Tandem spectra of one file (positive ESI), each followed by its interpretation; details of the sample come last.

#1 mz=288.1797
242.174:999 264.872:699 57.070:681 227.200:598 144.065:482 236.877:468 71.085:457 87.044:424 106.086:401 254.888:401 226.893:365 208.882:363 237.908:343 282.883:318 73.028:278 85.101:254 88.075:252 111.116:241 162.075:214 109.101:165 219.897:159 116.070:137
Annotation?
Ion C14H26NO5+, likely [M+H]+ of C14H25NO5; structure open. It comes off at 22.7 min.
Annotated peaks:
- m/z 57.070 C4H9+
- m/z 71.085 C5H11+
- m/z 73.028 C3H5O2+
- m/z 85.101 C6H13+
- m/z 87.044 C4H7O2+
- m/z 88.075 C4H10NO+
- m/z 106.086 C4H12NO2+
- m/z 109.101 C8H13+
- m/z 111.116 C8H15+
- m/z 116.070 C5H10NO2+
- m/z 144.065 C6H10NO3+
- m/z 162.075 C6H12NO4+
- m/z 242.174 C13H24NO3+ loss of CH2O2

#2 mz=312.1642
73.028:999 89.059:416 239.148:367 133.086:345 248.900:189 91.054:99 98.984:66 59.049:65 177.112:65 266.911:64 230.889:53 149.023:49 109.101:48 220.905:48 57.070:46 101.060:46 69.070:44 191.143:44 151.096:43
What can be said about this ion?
Ion C12H26NO8+, likely [M+NH4]+ of C12H22O8; structure open. It comes off at 22.7 min.
Annotated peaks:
- m/z 57.070 C4H9+
- m/z 59.049 C3H7O+
- m/z 69.070 C5H9+
- m/z 73.028 C3H5O2+
- m/z 89.059 C4H9O2+
- m/z 91.054 C7H7+
- m/z 101.060 C5H9O2+
- m/z 109.101 C8H13+
- m/z 133.086 C6H13O3+
- m/z 149.023 C8H5O3+
- m/z 151.096 C6H15O4+
- m/z 177.112 C8H17O4+
- m/z 239.148 C10H23O6+ loss of C2H3NO2
Possible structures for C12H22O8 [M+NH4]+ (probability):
- O=COCCOCCOCCOCCOCCOC=O (in silico): 14%
- O=C(O)CCOCCOCCOCCOCCC(=O)O: 7%
- not listed: 79%

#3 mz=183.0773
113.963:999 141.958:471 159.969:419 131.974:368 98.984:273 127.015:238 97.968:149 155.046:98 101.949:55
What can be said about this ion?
Best ion formula, uncertain: C6H16O4P+. Some main peaks are unassigned, so the spectrum may be mixed. It comes off at 22.8 min.

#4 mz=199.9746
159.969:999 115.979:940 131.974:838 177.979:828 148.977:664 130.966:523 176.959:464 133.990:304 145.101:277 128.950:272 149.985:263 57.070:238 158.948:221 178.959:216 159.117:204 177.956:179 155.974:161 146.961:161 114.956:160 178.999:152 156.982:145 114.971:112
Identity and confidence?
Likely inorganic or metal-containing ion. It comes off at 22.8 min.

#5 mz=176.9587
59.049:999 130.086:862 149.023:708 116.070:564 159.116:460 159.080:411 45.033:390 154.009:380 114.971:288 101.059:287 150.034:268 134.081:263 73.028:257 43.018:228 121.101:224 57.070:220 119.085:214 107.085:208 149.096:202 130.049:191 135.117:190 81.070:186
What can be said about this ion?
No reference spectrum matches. No confident formula. It comes off at 22.8 min.

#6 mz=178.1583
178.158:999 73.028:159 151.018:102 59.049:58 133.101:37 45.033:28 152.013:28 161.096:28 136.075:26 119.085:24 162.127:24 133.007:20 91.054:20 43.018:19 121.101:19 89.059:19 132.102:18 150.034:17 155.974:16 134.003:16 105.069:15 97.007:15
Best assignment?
Ion C12H20N+, likely [M+H]+ of C12H19N; structure open. It comes off at 22.8 min.

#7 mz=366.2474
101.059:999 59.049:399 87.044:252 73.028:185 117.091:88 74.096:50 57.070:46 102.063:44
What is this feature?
Ion C17H36NO7+, likely [M+NH4]+ of C17H32O7; structure open. It comes off at 22.9 min.
Annotated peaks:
- m/z 57.070 C4H9+
- m/z 59.049 C3H7O+
- m/z 73.028 C3H5O2+
- m/z 87.044 C4H7O2+
- m/z 101.059 C5H9O2+
- m/z 117.091 C6H13O2+

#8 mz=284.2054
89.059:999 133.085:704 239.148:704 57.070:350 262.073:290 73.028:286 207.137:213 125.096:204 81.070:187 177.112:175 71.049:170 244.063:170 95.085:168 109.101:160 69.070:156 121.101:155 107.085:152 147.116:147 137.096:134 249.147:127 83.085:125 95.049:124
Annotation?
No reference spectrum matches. No confident formula. Neutral losses: C2H7N to 239.148. Small ions: 137.096 C9H13O+, 125.096 C8H13O+, 121.101 C9H13+, 109.101 C8H13+, 107.085 C8H11+, 95.085 C7H11+, 95.049 C6H7O+, 83.085 C6H11+, 81.070 C6H9+, 73.028 C3H5O2+, 71.049 C4H7O+, 69.070 C5H9+, 57.070 C4H9+. It comes off at 22.9 min.

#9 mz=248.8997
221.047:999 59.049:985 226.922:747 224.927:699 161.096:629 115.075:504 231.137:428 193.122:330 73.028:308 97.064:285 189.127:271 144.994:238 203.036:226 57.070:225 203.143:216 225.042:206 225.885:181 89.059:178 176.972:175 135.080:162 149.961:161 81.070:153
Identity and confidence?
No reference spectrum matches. No confident formula. It comes off at 22.9 min.

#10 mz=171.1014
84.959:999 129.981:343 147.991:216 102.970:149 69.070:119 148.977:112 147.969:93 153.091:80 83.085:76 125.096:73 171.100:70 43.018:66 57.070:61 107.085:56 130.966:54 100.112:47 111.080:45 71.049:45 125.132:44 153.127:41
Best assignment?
Best ion formula, uncertain: C9H15O3+. Another ion of the same compound would help confirm this. Some main peaks are unassigned, so the spectrum may be mixed. It comes off at 22.9 min.

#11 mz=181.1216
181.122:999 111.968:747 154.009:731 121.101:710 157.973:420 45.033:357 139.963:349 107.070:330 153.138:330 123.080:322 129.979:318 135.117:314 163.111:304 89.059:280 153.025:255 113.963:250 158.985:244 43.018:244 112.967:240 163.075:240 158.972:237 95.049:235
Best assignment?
Ion C11H17O2+, likely [M+H]+ of C11H16O2; structure open. It comes off at 22.9 min.

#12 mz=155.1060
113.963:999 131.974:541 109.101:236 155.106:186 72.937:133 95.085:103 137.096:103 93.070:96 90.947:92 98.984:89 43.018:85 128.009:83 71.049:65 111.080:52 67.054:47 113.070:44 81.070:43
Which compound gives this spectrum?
Ion C9H15O2+, likely [M+H]+ of C9H14O2; structure open. Some main peaks are unassigned, so the spectrum may be mixed. It comes off at 23.0 min.

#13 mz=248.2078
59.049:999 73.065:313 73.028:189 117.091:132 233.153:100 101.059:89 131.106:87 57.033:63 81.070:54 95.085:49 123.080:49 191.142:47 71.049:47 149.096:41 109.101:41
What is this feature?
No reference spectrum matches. No confident formula. Small ions: 81.070 C6H9+. It comes off at 23.0 min.

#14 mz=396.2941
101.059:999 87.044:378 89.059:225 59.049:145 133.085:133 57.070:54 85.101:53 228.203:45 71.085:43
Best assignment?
Ion C19H42NO7+, likely [M+NH4]+ of C19H38O7; structure open. It comes off at 23.0 min.
Annotated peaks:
- m/z 57.070 C4H9+
- m/z 59.049 C3H7O+
- m/z 71.085 C5H11+
- m/z 85.101 C6H13+
- m/z 87.044 C4H7O2+
- m/z 89.059 C4H9O2+
- m/z 101.059 C5H9O2+
- m/z 133.085 C6H13O3+

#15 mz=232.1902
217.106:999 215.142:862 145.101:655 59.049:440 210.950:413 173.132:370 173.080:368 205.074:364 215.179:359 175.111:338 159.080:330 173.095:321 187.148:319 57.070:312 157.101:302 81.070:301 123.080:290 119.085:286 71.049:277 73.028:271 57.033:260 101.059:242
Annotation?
Best ion formula, uncertain: C12H26NO3+. Some main peaks are unassigned, so the spectrum may be mixed. It comes off at 23.0 min.

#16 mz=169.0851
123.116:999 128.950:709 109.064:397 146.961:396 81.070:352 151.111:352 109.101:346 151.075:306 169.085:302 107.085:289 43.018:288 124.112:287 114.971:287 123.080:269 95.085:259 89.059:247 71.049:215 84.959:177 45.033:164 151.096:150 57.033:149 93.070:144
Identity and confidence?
Ion C9H13O3+, likely [M+H]+ of C9H12O3; structure open. It comes off at 23.0 min.
Annotated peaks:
- m/z 43.018 C2H3O+
- m/z 45.033 C2H5O+
- m/z 57.033 C3H5O+
- m/z 71.049 C4H7O+ loss of C5H6O2
- m/z 81.070 C6H9+ loss of C3H4O3
- m/z 89.059 C4H9O2+ loss of C5H4O
- m/z 93.070 C7H9+ loss of C2H4O3
- m/z 95.085 C7H11+ loss of C2H2O3
- m/z 107.085 C8H11+ loss of CH2O3
- m/z 109.064 C7H9O+ loss of C2H4O2
- m/z 123.080 C8H11O+ loss of CH2O2
- m/z 151.075 C9H11O2+ loss of H2O
- m/z 169.085 C9H13O3+ (precursor)

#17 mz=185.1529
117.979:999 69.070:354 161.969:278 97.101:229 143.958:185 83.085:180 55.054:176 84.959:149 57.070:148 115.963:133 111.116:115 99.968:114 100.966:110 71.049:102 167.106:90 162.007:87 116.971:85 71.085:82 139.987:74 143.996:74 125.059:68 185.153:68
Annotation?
Ion C11H21O2+, likely [M+H]+ of C11H20O2; structure open. Some main peaks are unassigned, so the spectrum may be mixed. It comes off at 23.0 min.

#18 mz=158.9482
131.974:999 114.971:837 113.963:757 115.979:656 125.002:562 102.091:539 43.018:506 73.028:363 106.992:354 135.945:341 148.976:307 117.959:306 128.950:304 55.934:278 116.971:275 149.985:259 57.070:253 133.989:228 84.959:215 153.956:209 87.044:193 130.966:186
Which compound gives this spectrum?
Probably not a sample metabolite as such: iron adduct ion, FeC2H3N2O3+. It comes off at 23.0 min.

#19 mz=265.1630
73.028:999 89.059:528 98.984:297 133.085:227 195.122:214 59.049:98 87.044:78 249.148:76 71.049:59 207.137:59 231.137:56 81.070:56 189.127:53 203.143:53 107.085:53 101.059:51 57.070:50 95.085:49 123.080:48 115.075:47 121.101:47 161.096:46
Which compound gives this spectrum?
Ion C12H25O6+, likely [M+H]+ of C12H24O6; structure open. It comes off at 23.1 min.
Annotated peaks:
- m/z 57.070 C4H9+
- m/z 59.049 C3H7O+
- m/z 71.049 C4H7O+
- m/z 73.028 C3H5O2+
- m/z 81.070 C6H9+
- m/z 87.044 C4H7O2+
- m/z 89.059 C4H9O2+
- m/z 95.085 C7H11+
- m/z 101.059 C5H9O2+
- m/z 107.085 C8H11+
- m/z 115.075 C6H11O2+
- m/z 121.101 C9H13+
- m/z 123.080 C8H11O+
- m/z 133.085 C6H13O3+
- m/z 161.096 C11H13O+
- m/z 195.122 C8H19O5+ loss of C4H6O

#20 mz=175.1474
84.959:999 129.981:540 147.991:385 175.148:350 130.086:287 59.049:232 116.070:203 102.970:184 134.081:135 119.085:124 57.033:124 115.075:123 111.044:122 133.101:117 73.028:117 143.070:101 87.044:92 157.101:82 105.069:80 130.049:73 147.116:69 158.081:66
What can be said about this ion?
The ion is C13H19+. Another ion of the same compound would help confirm this. Some main peaks are unassigned, so the spectrum may be mixed. It comes off at 23.1 min.

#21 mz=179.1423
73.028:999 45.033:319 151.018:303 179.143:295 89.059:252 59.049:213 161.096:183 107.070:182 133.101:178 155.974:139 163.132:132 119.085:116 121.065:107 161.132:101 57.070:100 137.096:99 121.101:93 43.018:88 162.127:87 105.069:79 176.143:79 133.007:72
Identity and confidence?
Ion C12H19O+, likely [M+H]+ of C12H18O; structure open. It comes off at 23.1 min.

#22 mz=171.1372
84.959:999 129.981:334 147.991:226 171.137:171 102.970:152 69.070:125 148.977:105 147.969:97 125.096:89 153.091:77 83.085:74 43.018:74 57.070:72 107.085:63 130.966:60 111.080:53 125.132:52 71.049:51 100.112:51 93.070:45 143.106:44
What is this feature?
Ion C10H19O2+, likely [M+H]+ of C10H18O2; structure open. Some main peaks are unassigned, so the spectrum may be mixed. It comes off at 23.2 min.

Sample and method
Source: Archangium primigenium
Acquired on: Orbitrap Fusion
Run details: method: Orbitrap Fusion
Study: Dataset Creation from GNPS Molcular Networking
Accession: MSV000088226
